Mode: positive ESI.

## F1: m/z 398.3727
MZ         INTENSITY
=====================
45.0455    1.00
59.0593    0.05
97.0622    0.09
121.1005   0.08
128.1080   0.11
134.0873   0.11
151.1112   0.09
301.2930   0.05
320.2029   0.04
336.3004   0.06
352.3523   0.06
Low-mass fragments fit 128.1080 C7H14NO+. Candidate ion formulas, none certain: C23H48N3O2+ (score 0.30, explains 68%). RT 8659 s.

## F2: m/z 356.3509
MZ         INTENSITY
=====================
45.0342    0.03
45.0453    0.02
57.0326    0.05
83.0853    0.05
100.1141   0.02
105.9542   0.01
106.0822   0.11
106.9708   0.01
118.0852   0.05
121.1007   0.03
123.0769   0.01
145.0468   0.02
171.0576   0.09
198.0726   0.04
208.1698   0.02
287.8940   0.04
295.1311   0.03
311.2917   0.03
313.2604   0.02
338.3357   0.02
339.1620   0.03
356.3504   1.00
Tentative composition C22H46NO2+. The call may need more than this one scan. RT 8675 s.

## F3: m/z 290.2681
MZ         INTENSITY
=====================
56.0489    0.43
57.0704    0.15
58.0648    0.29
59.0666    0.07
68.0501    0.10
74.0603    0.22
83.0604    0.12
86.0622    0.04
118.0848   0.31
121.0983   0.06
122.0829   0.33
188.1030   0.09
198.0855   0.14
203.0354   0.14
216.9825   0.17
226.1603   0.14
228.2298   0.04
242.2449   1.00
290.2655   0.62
Low-mass fragments fit 83.0604 C4H7N2+, 74.0603 C3H8NO+, 68.0501 C4H6N+, 58.0648 C3H8N+, 57.0704 C4H9+, 56.0489 C3H6N+. RT 8688 s.

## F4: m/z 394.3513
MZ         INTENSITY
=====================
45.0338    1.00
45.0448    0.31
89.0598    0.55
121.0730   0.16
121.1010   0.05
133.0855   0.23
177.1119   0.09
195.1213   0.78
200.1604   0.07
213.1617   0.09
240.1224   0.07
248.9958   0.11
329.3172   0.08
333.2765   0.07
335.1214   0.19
Low-mass fragments fit 89.0598 C4H9O2+, 45.0338 C2H5O+. Commonly read as 89.0598 (polyethylene glycol unit), though other structures fit. RT 8691 s.

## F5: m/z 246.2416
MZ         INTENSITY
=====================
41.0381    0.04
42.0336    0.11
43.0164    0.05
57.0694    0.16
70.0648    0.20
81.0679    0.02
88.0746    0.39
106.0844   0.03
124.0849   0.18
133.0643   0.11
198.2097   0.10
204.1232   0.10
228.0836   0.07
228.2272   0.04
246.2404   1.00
The ion is C14H32NO2+. RT 8699 s.
Structure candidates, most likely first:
- Myristic acid, CCCCCCCCCCCCCC(=O)O as [M+NH4]+ (0.30)
- 2-[decyl(2-hydroxyethyl)amino]ethanol, CCCCCCCCCCN(CCO)CCO as [M+H]+ (0.18)
- none of these (0.52)
Annotated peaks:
- 246.2404 precursor
- 88.0746 C4H10NO+
- 70.0648 C4H8N+
- 57.0694 C4H9+
- 42.0336 C2H4N+
- 41.0381 C3H5+

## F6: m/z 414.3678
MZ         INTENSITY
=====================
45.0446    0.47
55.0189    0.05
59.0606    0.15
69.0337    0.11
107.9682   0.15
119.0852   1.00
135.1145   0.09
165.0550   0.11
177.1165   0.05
Low-mass fragments fit 119.0852 C9H11+, 59.0606 C2H7N2+, 55.0189 C3H3O+. Candidate ion formulas, none certain: C23H48N3O3+ (score 0.44, explains 66%). RT 8700 s.

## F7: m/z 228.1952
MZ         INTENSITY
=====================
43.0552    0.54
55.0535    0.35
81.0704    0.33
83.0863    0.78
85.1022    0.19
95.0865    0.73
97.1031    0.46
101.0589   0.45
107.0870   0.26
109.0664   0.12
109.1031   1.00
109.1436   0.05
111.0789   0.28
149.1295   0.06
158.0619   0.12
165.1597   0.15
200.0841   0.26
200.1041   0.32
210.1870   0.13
The ion is C13H26NO2+. RT 8706 s.
Annotated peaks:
- 101.0589 C5H9O2+
- 95.0865 C7H11+
- 85.1022 C6H13+
- 83.0863 C6H11+
- 81.0704 C6H9+
- 55.0535 C4H7+
- 43.0552 C3H7+

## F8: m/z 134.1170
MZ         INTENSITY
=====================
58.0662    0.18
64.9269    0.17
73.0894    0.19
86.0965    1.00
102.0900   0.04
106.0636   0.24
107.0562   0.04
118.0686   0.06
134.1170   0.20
The ion is C6H16NO2+. A better scan would help confirm this. RT 8713 s.
Annotated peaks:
- 134.1170 precursor
- 86.0965 C5H12N+ (loss of CH4O2)
- 58.0662 C3H8N+ (loss of C3H8O2)

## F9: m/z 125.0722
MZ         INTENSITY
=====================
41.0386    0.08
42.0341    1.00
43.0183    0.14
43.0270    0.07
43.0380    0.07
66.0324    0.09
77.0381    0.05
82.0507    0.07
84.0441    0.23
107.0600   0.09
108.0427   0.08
Low-mass fragments fit 107.0600 C6H7N2+, 84.0441 C4H6NO+, 77.0381 C6H5+, 43.0183 C2H3O+, 42.0341 C2H4N+, 41.0386 C3H5+. Commonly read as 84.0441 (glutamate or glutamine fragment), though other structures fit. RT 8715 s.

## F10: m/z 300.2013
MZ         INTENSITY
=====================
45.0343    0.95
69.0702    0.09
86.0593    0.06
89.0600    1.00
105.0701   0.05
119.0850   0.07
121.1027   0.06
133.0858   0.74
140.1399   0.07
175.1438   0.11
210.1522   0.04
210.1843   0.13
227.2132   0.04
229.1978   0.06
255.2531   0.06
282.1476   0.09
[M+NH4]+ of C12H26O7, probably Hexaethylene glycol, OCCOCCOCCOCCOCCOCCO. RT 8718 s.
Structure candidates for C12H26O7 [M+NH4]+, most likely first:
- Hexaethylene glycol, OCCOCCOCCOCCOCCOCCO (0.88)
- none of these (0.12)
Annotated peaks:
- 133.0858 C6H13O3+
- 119.0850 C9H11+
- 105.0701 C8H9+
- 89.0600 C4H9O2+
- 69.0702 C5H9+
- 45.0343 C2H5O+

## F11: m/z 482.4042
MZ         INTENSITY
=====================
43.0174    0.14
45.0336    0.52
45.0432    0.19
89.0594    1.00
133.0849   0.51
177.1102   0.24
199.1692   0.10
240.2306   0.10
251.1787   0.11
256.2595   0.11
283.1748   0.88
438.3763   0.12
C25H56NO7+; most likely C25H52O7 as [M+NH4]+. No structure assigned. RT 8721 s.
Structure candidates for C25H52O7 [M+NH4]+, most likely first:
- CCCCCCCCCCCCCOCCOCCOCCOCCOCCOCCO (0.12)
- CCCCCCCCCCCC(C)OCCOCCOCCOCCOCCOCCO (in silico) (0.07)
- none of these (0.81)
Annotated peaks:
- 283.1748 C12H27O7+
- 240.2306 C15H30NO+
- 199.1692 C12H23O2+
- 45.0336 C2H5O+
- 43.0174 C2H3O+

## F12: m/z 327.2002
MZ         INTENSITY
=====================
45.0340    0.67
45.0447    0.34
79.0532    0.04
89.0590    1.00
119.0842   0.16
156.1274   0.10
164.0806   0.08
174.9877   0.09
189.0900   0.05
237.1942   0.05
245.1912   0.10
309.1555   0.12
[M+H]+ of C14H30O8; probably heptaethylene glycol, OCCOCCOCCOCCOCCOCCOCCO or a near isomer. RT 8725 s.
Structure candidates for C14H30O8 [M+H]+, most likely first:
- heptaethylene glycol, OCCOCCOCCOCCOCCOCCOCCO (0.45)
- none of these (0.55)
Annotated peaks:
- 119.0842 C9H11+
- 89.0590 C4H9O2+
- 79.0532 C6H7+
- 45.0340 C2H5O+

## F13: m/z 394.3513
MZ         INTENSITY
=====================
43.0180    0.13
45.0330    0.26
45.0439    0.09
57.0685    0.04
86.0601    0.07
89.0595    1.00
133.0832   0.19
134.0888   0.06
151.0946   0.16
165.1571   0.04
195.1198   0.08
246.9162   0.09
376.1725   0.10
Tentative composition C21H48NO5+. The call may need more than this one scan. RT 8730 s.
Annotated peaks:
- 45.0330 C2H5O+
- 43.0180 C2H3O+

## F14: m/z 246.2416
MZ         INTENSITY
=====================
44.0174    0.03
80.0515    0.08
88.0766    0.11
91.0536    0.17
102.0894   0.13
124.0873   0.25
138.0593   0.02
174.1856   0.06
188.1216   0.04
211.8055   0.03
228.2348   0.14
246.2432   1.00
Tentative composition C14H32NO2+. RT 8732 s.

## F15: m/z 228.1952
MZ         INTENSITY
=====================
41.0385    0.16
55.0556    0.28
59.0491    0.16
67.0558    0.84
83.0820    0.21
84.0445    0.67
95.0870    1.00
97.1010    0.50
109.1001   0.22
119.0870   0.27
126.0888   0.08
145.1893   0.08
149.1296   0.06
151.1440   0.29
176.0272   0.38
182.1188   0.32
The ion is C13H26NO2+. A better scan would help confirm this. RT 8737 s.

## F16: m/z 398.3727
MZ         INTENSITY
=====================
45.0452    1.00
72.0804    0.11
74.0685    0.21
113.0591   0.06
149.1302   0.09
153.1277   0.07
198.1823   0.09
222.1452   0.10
Low-mass fragments fit 72.0804 C4H10N+. Candidate ion formulas, none certain: C23H48N3O2+ (score 0.31, explains 54%). RT 8749 s.

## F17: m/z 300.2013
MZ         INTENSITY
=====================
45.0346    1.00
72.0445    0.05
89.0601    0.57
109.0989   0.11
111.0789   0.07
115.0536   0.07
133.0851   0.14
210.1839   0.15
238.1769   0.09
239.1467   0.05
[M+NH4]+ of C12H26O7, probably Hexaethylene glycol, OCCOCCOCCOCCOCCOCCO. RT 8753 s.
Structure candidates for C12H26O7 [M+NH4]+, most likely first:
- Hexaethylene glycol, OCCOCCOCCOCCOCCOCCO (0.88)
- none of these (0.12)
Annotated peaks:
- 133.0851 C6H13O3+
- 115.0536 C9H7+
- 89.0601 C4H9O2+
- 45.0346 C2H5O+

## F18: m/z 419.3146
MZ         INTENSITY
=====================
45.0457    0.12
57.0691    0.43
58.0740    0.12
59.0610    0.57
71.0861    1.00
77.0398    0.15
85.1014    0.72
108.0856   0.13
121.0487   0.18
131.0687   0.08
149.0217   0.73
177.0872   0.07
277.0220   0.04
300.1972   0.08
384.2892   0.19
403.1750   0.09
Tentative composition C26H43O4+. The call may need more than this one scan. RT 8755 s.
Annotated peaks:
- 121.0487 C4H9O4+
- 85.1014 C6H13+
- 77.0398 C6H5+
- 71.0861 C5H11+
- 57.0691 C4H9+

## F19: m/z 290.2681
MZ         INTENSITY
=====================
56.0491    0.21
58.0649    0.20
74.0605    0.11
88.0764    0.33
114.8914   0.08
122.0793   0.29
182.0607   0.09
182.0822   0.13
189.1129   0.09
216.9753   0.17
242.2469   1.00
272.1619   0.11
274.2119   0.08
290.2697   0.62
C16H36NO3+; most likely C16H35NO3 as [M+H]+. No structure assigned. A better scan would help confirm this. RT 8759 s.
Annotated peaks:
- 290.2697 precursor
- 242.2469 C15H32NO+ (loss of CH4O2)
- 88.0764 C4H10NO+
- 74.0605 C3H8NO+
- 58.0649 C3H8N+
- 56.0491 C3H6N+

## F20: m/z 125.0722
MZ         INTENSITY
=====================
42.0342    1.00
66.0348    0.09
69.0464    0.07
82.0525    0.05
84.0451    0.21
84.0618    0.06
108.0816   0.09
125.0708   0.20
C6H9N2O+; most likely C6H8N2O as [M+H]+. No structure assigned. RT 8763 s.
Structure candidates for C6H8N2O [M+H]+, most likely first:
- 2,4-dimethyl-1H-pyrimidin-6-one, Cc1cc(=O)[nH]c(C)n1 (0.14)
- 2,5-dimethyl-5H-pyrimidin-4-one, CC1=NC(=O)C(C)C=N1 (0.09)
- 5-methyl-7,7a-dihydroimidazo[5,1-b][1,3]oxazole, CC1=NCC2OC=CN12 (0.06)
- 7-methyl-1,4-dihydro-1,4-diazepin-5-one, CC1=CC(=O)NC=CN1 (0.05)
- none of these (0.66)
Annotated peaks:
- 125.0708 precursor
- 84.0451 C4H6NO+ (loss of C2H3N)
- 66.0348 C4H4N+ (loss of C2H5NO)
- 42.0342 C2H4N+ (loss of C4H5NO)

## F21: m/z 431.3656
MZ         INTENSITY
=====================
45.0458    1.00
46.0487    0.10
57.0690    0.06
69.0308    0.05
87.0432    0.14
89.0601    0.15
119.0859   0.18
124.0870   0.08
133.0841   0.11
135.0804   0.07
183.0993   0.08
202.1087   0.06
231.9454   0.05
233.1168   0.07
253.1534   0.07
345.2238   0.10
Low-mass fragments fit 119.0859 C9H11+, 89.0601 C4H9O2+, 87.0432 C4H7O2+, 57.0690 C4H9+. RT 8768 s.

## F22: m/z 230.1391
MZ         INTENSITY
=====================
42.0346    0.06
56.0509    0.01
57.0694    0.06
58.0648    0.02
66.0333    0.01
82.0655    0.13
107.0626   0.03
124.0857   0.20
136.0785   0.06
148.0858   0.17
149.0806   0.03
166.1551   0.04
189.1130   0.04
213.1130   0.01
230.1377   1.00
Low-mass fragments fit 82.0655 C5H8N+, 66.0333 C4H4N+, 58.0648 C3H8N+, 57.0694 C4H9+, 42.0346 C2H4N+. RT 8775 s.

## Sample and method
Source: Homo sapiens
Acquired on: 6545 Q-TOF LC/MS
Dataset: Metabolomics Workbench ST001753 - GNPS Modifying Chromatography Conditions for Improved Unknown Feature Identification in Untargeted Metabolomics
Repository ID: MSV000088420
